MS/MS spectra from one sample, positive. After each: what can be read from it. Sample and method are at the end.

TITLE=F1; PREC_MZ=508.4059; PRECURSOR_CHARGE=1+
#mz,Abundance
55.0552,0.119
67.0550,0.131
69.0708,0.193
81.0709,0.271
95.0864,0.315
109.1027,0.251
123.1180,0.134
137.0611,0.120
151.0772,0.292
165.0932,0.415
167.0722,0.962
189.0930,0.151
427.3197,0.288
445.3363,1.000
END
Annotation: Best ion formula, uncertain: C30H54NO5+. A better scan would help confirm this. RT 8.2 min.
Annotated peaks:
- 55.0552 C4H7+
- 67.0550 C5H7+
- 69.0708 C5H9+
- 81.0709 C6H9+
- 95.0864 C7H11+
- 109.1027 C8H13+
- 123.1180 C9H15+
- 137.0611 C8H9O2+
- 189.0930 C12H13O2+
- 427.3197 C28H43O3+ loss of C2H11NO2

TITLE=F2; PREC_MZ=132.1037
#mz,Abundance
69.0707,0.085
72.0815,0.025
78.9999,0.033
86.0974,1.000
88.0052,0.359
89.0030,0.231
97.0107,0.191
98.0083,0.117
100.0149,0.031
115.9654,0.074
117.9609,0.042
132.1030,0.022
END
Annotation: Mass differences fit CH2O2 to 86.0974. By mass alone: 86.0974 C5H12N+, 69.0707 C5H9+. Possible markers: 86.0974 (leucine or isoleucine immonium). RT 8.1 min.

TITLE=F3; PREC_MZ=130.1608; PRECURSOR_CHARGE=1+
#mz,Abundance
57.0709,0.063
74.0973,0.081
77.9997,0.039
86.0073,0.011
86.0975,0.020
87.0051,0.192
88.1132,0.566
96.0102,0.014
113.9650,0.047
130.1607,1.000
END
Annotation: Mass differences fit C3H6 to 88.1132, C4H8 to 74.0973. By mass alone: 88.1132 C5H14N+, 74.0973 C4H12N+, 57.0709 C4H9+. RT 8.2 min.

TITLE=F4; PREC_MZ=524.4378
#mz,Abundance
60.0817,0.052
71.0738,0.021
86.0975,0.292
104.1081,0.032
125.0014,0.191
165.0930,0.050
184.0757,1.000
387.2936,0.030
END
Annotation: By mass alone: 86.0975 C5H12N+, 60.0817 C3H10N+. RT 8.2 min.

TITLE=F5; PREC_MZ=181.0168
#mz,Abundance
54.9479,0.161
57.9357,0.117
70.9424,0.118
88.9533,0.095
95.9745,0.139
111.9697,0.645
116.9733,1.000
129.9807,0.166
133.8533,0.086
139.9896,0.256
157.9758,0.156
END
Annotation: Reads as inorganic or metal-containing ion. RT 8.2 min.

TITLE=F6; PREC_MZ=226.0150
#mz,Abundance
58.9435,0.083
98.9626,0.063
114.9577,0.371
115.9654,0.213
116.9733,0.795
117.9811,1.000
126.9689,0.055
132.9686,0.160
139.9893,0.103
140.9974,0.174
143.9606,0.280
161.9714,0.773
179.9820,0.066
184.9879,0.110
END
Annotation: Reads as inorganic or metal-containing ion. RT 8.1 min.

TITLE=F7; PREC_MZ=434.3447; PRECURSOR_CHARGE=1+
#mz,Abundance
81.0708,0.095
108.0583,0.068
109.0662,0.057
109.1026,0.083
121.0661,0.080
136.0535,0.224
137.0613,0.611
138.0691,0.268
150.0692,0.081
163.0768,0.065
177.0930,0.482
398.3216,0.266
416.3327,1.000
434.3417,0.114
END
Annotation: Mass differences fit H2O to 416.3327, 2 H2O to 398.3216. By mass alone: 109.1026 C8H13+, 109.0662 C7H9O+, 81.0708 C6H9+. RT 8.2 min.

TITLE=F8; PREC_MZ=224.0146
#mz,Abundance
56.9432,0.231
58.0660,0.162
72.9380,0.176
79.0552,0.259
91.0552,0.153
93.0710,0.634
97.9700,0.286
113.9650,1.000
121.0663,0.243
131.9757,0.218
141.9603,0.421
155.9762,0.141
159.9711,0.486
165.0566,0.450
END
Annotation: No annotation. RT 8.0 min.

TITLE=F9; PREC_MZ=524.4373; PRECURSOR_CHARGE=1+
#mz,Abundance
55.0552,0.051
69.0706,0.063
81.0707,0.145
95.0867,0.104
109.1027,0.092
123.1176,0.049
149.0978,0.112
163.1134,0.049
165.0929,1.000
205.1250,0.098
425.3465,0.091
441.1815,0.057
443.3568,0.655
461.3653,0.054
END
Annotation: Ion formula C31H58NO5+; adduct and structure open. Likely class: Prenol lipids. RT 8.1 min.
Annotated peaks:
- 55.0552 C4H7+
- 69.0706 C5H9+
- 81.0707 C6H9+
- 95.0867 C7H11+
- 109.1027 C8H13+
- 123.1176 C9H15+
- 149.0978 C10H13O+
- 163.1134 C11H15O+
- 461.3653 C29H49O4+ loss of C2H9NO

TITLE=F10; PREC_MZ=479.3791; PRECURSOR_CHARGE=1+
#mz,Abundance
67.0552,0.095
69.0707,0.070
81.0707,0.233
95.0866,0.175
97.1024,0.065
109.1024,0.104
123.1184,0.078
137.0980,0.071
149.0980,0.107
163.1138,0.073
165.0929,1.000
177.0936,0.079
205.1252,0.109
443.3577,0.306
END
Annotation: Ion formula C29H51O5+; adduct and structure open. Some main peaks are unassigned, so the spectrum may be mixed. RT 8.1 min.

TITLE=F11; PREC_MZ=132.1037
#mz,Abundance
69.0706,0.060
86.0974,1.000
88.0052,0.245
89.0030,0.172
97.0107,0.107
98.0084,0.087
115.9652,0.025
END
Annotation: Mass differences fit CH2O2 to 86.0974. By mass alone: 86.0974 C5H12N+, 69.0706 C5H9+. Possible markers: 86.0974 (leucine or isoleucine immonium). RT 8.3 min.

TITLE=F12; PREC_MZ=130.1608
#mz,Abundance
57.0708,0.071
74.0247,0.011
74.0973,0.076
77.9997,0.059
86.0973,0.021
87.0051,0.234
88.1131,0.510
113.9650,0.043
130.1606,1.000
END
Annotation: Mass differences fit C3H6 to 88.1131, C4H8 to 74.0973. By mass alone: 88.1131 C5H14N+, 74.0973 C4H12N+, 57.0708 C4H9+. RT 8.1 min.

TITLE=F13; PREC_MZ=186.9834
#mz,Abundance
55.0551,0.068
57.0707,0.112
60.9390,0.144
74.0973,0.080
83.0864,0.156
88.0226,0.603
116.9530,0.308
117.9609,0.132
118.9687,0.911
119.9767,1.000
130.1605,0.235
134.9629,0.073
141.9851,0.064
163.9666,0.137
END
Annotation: Reads as inorganic or metal-containing ion. RT 8.1 min.

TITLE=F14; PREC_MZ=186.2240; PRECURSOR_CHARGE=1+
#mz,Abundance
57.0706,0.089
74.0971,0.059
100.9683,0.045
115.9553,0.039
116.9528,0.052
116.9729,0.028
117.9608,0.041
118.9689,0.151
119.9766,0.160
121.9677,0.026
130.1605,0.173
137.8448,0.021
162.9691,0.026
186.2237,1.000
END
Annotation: Ion formula C12H28N+; adduct and structure open. RT 8.1 min.

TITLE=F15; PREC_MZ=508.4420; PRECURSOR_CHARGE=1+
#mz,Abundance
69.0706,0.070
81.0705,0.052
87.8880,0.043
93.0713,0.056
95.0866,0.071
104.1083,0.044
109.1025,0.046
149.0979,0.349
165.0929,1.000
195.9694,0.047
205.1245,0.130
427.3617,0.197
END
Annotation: Ion formula C31H58NO4+; adduct and structure open. A better scan would help confirm this. Some main peaks are unassigned, so the spectrum may be mixed. RT 8.1 min.

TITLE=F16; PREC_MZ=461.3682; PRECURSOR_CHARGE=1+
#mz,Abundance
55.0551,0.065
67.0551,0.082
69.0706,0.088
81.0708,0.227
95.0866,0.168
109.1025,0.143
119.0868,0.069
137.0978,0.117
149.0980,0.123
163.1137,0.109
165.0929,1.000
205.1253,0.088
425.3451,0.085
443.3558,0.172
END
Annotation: Ion formula C29H49O4+; adduct and structure open. A better scan would help confirm this. Some main peaks are unassigned, so the spectrum may be mixed. RT 8.1 min.

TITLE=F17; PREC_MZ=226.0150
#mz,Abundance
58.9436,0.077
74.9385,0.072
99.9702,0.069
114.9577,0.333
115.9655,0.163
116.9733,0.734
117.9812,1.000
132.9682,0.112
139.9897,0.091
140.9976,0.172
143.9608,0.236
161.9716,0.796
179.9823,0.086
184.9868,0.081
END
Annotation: Reads as inorganic or metal-containing ion. RT 8.2 min.

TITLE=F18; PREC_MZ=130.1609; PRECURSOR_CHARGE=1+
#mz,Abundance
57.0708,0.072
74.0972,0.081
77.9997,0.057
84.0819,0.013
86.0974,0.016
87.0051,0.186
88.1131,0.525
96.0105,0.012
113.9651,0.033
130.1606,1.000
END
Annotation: Mass differences fit C3H6 to 88.1131, C4H8 to 74.0972. By mass alone: 88.1131 C5H14N+, 74.0972 C4H12N+, 57.0708 C4H9+. RT 8.2 min.

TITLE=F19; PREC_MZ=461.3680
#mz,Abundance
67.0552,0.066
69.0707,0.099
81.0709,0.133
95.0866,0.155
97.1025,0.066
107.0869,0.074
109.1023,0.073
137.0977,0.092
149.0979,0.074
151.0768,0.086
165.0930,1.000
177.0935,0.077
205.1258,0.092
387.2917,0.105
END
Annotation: Ion formula C29H49O4+; adduct and structure open. A better scan would help confirm this. Some main peaks are unassigned, so the spectrum may be mixed. RT 8.2 min.

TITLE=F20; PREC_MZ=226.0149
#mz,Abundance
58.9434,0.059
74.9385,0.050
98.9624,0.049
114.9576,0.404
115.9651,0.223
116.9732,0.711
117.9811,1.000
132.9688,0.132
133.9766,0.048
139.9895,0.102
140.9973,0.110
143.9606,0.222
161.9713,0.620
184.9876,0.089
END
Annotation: Reads as inorganic or metal-containing ion. RT 8.1 min.

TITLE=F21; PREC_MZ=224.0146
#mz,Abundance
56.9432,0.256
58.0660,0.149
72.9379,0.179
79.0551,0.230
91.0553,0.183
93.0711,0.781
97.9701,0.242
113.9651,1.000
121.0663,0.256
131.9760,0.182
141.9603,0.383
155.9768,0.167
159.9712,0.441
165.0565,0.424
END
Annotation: Reads as inorganic or metal-containing ion. A better scan would help confirm this. RT 8.2 min.

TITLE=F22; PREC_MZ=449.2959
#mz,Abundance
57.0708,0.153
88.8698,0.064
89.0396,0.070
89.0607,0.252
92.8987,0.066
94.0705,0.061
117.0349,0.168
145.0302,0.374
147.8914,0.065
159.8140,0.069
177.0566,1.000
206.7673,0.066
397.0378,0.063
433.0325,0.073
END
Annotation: By mass alone: 89.0607 C4H9O2+, 89.0396 C7H5+, 57.0708 C4H9+. Possible markers: 89.0607 (polyethylene glycol unit). RT 8.3 min.

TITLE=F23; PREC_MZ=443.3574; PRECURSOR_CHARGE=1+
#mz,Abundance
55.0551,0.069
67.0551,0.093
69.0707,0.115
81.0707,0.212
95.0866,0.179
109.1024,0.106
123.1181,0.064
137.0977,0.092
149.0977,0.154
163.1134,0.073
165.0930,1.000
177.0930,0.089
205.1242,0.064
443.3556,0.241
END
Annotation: Ion formula C29H47O3+; adduct and structure open. A better scan would help confirm this. RT 8.1 min.

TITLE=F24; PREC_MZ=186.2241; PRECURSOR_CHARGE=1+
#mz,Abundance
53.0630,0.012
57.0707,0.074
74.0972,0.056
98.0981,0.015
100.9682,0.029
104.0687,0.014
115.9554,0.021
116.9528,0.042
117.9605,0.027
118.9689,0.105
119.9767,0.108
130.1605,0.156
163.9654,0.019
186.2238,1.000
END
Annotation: Mass differences fit C4H8 to 130.1605. By mass alone: 130.1605 C8H20N+, 74.0972 C4H12N+, 57.0707 C4H9+. RT 8.2 min.

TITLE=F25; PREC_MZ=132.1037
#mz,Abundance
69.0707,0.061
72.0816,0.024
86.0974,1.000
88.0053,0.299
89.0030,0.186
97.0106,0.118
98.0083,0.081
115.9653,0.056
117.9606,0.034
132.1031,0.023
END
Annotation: Mass differences fit CH2O2 to 86.0974. By mass alone: 86.0974 C5H12N+, 69.0707 C5H9+. Possible markers: 86.0974 (leucine or isoleucine immonium). RT 8.2 min.

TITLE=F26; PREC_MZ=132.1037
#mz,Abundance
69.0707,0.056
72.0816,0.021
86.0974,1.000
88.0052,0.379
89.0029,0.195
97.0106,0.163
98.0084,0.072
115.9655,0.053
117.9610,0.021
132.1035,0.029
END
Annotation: Mass differences fit CH2O2 to 86.0974. By mass alone: 86.0974 C5H12N+, 69.0707 C5H9+. Possible markers: 86.0974 (leucine or isoleucine immonium). RT 8.1 min.

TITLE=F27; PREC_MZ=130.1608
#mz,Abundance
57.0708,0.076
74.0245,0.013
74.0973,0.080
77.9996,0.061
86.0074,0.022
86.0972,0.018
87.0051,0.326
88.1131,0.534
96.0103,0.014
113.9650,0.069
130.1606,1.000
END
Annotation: Mass differences fit C3H6 to 88.1131, C4H8 to 74.0973. By mass alone: 88.1131 C5H14N+, 74.0973 C4H12N+, 57.0708 C4H9+. RT 8.1 min.

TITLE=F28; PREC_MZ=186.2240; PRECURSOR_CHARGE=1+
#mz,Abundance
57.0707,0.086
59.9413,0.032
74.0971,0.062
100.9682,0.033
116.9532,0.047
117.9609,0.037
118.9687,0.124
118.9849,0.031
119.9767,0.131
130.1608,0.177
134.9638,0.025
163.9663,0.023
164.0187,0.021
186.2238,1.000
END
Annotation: Mass differences fit C4H8 to 130.1608. By mass alone: 74.0971 C4H12N+, 57.0707 C4H9+. RT 8.2 min.

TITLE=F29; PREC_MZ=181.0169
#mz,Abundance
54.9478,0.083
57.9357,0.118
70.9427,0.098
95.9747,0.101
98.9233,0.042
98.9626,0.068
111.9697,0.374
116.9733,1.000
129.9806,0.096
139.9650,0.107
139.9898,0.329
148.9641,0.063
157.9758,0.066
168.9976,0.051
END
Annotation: Reads as inorganic or metal-containing ion. RT 8.1 min.

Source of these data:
Species: Mus musculus
MS platform: Q Exactive
Title: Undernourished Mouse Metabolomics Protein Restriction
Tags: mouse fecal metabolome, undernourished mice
